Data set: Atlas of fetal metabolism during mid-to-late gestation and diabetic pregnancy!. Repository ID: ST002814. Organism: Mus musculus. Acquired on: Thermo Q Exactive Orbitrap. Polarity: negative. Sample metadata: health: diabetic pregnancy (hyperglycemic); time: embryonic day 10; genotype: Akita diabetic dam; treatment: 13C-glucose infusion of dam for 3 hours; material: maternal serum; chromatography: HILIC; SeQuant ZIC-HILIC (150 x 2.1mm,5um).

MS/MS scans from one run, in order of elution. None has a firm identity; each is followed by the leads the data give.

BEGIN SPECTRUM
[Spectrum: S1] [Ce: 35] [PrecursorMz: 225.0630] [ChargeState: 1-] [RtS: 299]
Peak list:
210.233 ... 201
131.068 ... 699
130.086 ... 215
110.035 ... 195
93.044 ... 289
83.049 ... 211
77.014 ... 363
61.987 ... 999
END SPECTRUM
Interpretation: Best ion formula, uncertain: C11H10N2NaO2-. Another ion of the same compound would help confirm this. Some main peaks are unassigned, so the spectrum may be mixed.

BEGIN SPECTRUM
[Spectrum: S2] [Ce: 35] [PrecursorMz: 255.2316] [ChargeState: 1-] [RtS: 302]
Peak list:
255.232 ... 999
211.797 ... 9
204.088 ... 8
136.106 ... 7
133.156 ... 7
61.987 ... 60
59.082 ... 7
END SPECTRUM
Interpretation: Best ion formula, uncertain: C16H31O2-.

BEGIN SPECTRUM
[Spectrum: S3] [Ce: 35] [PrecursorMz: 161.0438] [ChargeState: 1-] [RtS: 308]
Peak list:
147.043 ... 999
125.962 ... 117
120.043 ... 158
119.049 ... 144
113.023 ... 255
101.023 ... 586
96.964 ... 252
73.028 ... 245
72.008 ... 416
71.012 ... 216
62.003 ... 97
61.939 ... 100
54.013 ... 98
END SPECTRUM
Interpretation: Best ion formula, uncertain: C6H9O5-. A better scan would help confirm this. Some main peaks are unassigned, so the spectrum may be mixed.

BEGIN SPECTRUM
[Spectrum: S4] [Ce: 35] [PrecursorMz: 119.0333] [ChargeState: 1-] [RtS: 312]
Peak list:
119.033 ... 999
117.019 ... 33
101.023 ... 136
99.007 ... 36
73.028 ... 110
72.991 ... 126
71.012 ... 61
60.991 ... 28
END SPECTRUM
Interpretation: Neutral losses: H2O to 101.023, CH2O2 to 73.028, C2H6O to 72.991. No formula scored well. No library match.

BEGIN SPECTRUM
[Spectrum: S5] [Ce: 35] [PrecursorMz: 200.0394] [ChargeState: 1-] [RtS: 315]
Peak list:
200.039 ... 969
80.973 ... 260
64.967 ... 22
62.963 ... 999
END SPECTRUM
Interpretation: Reads as inorganic or metal-containing ion.

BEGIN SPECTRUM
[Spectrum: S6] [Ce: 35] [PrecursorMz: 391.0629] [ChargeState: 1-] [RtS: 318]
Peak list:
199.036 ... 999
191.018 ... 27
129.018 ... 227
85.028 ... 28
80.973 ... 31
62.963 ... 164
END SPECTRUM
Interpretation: Formula candidates: C12H16N4O9P-, score 0.10. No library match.

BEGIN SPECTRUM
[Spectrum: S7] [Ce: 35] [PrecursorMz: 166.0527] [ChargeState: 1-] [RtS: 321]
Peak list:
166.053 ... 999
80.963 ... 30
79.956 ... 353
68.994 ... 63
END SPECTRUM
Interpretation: Reads as inorganic or metal-containing ion. A better scan would help confirm this.

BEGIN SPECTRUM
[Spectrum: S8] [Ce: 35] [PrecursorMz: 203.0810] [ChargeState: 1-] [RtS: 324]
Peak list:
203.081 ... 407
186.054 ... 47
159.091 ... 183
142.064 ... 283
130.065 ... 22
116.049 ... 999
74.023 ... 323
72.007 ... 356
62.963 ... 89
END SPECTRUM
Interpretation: Best ion formula, uncertain: C11H11N2O2-. This spectrum alone may not be enough to confirm it. Some main peaks are unassigned, so the spectrum may be mixed.

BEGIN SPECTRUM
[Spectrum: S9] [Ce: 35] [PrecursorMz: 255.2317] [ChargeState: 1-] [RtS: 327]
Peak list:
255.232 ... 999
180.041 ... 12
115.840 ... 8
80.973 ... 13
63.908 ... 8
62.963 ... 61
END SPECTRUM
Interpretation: Best ion formula, uncertain: C16H31O2-.

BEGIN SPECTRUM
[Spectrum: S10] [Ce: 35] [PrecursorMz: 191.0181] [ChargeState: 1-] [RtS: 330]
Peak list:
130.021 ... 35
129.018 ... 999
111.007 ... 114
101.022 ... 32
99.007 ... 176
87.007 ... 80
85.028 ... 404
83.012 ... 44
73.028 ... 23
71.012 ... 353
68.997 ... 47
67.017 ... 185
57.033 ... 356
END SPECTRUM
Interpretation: The ion is C6H7O7-. Some main peaks are unassigned, so the spectrum may be mixed.

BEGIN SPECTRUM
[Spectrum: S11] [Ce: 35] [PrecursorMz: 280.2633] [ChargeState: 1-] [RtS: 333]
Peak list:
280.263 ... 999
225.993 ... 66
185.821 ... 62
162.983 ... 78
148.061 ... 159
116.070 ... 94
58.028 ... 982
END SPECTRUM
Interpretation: Best ion formula, uncertain: C18H34NO-. A better scan would help confirm this.

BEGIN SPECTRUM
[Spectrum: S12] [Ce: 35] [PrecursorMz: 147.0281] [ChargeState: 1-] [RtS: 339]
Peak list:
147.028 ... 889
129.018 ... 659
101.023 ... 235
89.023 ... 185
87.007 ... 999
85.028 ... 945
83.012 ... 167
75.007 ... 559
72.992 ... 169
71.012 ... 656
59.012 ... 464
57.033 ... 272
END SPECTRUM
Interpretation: Neutral losses: H2O to 129.018, CH2O2 to 101.023, C2H4O2 to 87.007, CH2O2 + H2O to 83.012. No formula scored well. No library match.

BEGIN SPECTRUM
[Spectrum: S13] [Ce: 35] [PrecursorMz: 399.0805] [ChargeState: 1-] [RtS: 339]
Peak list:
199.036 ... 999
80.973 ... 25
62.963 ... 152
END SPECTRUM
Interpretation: The ion at 199.036 would be the monomer if this is a proton-bound dimer. Formula candidates: C21H20O4PS-, score 0.23. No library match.

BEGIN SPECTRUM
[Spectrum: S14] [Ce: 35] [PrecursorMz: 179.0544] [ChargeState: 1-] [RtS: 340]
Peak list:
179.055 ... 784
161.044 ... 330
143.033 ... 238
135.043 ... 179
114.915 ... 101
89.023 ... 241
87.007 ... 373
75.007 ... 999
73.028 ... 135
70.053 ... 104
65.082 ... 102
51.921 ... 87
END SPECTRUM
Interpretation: The ion is C6H11O6-. A better scan would help confirm this. Some main peaks are unassigned, so the spectrum may be mixed.

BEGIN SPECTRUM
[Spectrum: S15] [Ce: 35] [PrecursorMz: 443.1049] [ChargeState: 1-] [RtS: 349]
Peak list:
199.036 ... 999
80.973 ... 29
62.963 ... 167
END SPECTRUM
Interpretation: Formula candidates: C14H24N2O12P-, score 0.28. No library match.

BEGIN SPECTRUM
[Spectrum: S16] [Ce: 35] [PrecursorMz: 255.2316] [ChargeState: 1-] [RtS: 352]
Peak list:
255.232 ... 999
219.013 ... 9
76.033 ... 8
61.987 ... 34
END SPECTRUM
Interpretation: Best ion formula, uncertain: C16H31O2-.
